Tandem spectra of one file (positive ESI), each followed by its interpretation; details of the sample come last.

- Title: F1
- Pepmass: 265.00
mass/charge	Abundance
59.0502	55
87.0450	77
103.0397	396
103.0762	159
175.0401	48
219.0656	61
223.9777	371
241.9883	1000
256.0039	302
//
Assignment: No confident formula. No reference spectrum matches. Retention 10.3 min.

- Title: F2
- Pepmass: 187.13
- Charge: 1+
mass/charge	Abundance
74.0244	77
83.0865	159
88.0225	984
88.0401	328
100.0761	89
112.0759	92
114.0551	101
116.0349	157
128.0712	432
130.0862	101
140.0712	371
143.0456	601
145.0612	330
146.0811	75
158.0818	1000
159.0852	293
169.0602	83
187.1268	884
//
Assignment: By mass alone: 114.0551 C5H8NO2+, 112.0759 C6H10NO+. No confident formula. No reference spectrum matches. Retention 10.2 min.

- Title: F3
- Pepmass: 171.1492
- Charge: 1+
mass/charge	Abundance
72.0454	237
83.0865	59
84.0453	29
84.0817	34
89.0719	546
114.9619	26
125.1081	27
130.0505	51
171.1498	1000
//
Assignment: By mass alone: 89.0719 C3H9N2O+, 84.0817 C5H10N+, 84.0453 C4H6NO+, 83.0865 C6H11+. No confident formula. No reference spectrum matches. Retention 9.8 min.

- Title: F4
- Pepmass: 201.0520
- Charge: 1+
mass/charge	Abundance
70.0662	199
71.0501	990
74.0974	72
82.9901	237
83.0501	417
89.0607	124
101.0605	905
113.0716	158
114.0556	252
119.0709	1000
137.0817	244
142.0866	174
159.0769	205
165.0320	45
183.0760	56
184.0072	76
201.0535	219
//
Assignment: By mass alone: 119.0709 C5H11O3+, 114.0556 C5H8NO2+, 113.0716 C5H9N2O+, 101.0605 C5H9O2+, 89.0607 C4H9O2+, 83.0501 C5H7O+. No confident formula. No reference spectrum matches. Retention 10.3 min.

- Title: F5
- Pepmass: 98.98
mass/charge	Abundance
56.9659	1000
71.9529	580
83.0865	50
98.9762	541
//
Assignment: Reads as inorganic or metal-containing ion. Retention 10.1 min.

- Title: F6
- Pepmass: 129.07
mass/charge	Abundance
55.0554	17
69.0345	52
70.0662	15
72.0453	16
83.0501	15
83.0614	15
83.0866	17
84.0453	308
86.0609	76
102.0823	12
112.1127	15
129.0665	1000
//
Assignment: No confident formula. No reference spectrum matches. Retention 9.8 min.

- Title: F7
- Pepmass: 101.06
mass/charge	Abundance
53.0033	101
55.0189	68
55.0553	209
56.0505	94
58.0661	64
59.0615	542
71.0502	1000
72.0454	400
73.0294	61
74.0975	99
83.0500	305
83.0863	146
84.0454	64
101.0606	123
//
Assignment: By mass alone: 83.0500 C5H7O+. No confident formula. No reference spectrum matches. Retention 10.3 min.

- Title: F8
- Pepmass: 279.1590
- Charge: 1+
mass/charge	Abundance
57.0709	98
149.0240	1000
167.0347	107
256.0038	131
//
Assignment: No confident formula. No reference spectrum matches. Retention 10.1 min.

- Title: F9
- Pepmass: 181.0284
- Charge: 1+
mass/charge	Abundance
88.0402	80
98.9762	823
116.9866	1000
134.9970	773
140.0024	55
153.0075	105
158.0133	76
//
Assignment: Likely calcium adduct ion: CaC6H9N2O2+. Retention 9.9 min.

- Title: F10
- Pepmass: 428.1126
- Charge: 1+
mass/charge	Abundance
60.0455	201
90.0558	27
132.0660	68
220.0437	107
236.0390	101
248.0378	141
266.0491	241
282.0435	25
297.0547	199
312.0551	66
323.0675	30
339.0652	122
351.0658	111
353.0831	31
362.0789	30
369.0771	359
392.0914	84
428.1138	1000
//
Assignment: By mass alone: 132.0660 C5H10NO3+, 90.0558 C3H8NO2+. No confident formula. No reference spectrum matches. Retention 10.4 min.

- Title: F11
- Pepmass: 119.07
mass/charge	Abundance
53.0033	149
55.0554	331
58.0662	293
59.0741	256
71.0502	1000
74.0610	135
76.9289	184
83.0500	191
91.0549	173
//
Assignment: No confident formula. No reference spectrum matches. Retention 10.3 min.

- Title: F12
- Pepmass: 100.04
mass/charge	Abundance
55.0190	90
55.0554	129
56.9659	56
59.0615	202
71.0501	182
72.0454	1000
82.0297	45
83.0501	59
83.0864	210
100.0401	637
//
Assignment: No confident formula. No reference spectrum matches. Retention 10.3 min.

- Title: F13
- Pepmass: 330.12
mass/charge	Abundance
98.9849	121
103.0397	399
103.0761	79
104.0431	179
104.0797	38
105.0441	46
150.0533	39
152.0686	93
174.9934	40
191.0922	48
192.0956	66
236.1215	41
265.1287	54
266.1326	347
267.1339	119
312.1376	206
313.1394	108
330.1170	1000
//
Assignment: By mass alone: 103.0761 C5H11O2+, 103.0397 C4H7O3+. No confident formula. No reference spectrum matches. Retention 10.1 min.

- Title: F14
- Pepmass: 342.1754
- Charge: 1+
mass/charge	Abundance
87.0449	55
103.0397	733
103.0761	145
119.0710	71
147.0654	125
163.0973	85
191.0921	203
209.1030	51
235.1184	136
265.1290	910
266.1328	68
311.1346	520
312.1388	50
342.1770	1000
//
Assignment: By mass alone: 163.0973 C7H15O4+, 119.0710 C5H11O3+, 103.0761 C5H11O2+, 103.0397 C4H7O3+, 87.0449 C4H7O2+. No confident formula. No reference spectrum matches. Retention 10.1 min.

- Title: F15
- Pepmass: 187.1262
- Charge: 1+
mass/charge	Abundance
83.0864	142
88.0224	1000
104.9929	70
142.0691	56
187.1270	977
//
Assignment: By mass alone: 83.0864 C6H11+. No confident formula. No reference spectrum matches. Retention 10.0 min.

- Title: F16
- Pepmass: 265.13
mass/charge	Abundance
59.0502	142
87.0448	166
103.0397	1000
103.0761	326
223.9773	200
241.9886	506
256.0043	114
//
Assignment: By mass alone: 103.0761 C5H11O2+, 103.0397 C4H7O3+, 87.0448 C4H7O2+. No confident formula. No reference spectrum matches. Retention 10.2 min.

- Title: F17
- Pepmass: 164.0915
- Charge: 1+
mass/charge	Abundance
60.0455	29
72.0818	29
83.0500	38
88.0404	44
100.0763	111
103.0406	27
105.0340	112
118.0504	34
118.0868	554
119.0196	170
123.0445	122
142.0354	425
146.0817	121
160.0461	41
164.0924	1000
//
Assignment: By mass alone: 146.0817 C6H12NO3+, 118.0868 C5H12NO2+, 118.0504 C4H8NO3+, 100.0763 C5H10NO+. No confident formula. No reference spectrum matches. Retention 10.3 min.

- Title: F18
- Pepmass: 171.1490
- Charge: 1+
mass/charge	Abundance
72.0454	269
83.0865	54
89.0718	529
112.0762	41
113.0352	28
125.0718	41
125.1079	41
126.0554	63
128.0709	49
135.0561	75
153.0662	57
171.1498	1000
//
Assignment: By mass alone: 125.1079 C7H13N2+, 112.0762 C6H10NO+, 89.0718 C3H9N2O+, 83.0865 C6H11+. No confident formula. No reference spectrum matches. Retention 10.4 min.

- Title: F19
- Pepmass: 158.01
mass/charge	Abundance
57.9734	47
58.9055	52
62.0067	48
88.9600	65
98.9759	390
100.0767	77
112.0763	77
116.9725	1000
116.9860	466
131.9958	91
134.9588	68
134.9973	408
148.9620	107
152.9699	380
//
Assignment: Reads as inorganic or metal-containing ion. Retention 10.1 min.

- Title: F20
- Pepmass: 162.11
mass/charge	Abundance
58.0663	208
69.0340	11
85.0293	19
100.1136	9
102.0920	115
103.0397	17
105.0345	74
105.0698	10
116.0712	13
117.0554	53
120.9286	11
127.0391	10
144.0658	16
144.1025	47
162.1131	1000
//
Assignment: By mass alone: 116.0712 C5H10NO2+. No confident formula. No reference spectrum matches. Retention 10.4 min.

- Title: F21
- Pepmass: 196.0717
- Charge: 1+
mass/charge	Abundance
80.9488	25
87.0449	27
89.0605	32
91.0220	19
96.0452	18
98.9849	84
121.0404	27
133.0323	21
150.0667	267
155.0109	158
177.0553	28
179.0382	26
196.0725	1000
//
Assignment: By mass alone: 96.0452 C5H6NO+, 89.0605 C4H9O2+, 87.0449 C4H7O2+. No confident formula. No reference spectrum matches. Retention 10.2 min.

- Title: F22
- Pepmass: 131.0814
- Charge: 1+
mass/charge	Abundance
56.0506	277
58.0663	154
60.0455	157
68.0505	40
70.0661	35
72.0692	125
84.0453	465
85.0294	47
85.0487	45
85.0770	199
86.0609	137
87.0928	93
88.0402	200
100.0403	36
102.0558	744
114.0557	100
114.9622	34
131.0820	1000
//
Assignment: By mass alone: 114.0557 C5H8NO2+, 102.0558 C4H8NO2+, 88.0402 C3H6NO2+, 86.0609 C4H8NO+, 85.0294 C4H5O2+, 84.0453 C4H6NO+. Often a marker: 84.0453 (glutamate or glutamine fragment); isomers are possible. No confident formula. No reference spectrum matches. Retention 10.4 min.

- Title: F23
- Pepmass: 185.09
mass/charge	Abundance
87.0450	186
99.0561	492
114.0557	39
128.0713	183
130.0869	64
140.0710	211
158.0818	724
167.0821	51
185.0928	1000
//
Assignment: By mass alone: 130.0869 C6H12NO2+, 87.0450 C4H7O2+. No confident formula. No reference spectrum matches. Retention 10.3 min.

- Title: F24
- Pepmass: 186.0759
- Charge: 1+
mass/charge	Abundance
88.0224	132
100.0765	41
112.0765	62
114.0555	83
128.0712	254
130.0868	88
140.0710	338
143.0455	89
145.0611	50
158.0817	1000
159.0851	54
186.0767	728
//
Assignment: By mass alone: 158.0817 C7H12NO3+, 143.0455 C5H7N2O3+, 140.0710 C7H10NO2+, 130.0868 C6H12NO2+, 128.0712 C6H10NO2+, 114.0555 C5H8NO2+, 112.0765 C6H10NO+. No confident formula. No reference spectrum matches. Retention 10.2 min.

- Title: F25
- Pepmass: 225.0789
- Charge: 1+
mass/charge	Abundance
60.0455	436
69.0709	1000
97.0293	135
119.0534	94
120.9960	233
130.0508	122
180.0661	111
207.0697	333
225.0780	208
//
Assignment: No confident formula. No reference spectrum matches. Retention 10.3 min.

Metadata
Organism: Pseudomonas_sp
Mass spectrometer: Q Exactive
Preparation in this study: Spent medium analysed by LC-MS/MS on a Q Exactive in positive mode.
Strain: URHB0015
Material: spent medium
Method: Q Exactive, positive mode, LC-MS/MS
Treatment: bacterial isolate incubation in plant exudates
Study: Avena isolates exudates uptake
Keywords: Avena, isolates, exudates, uptake
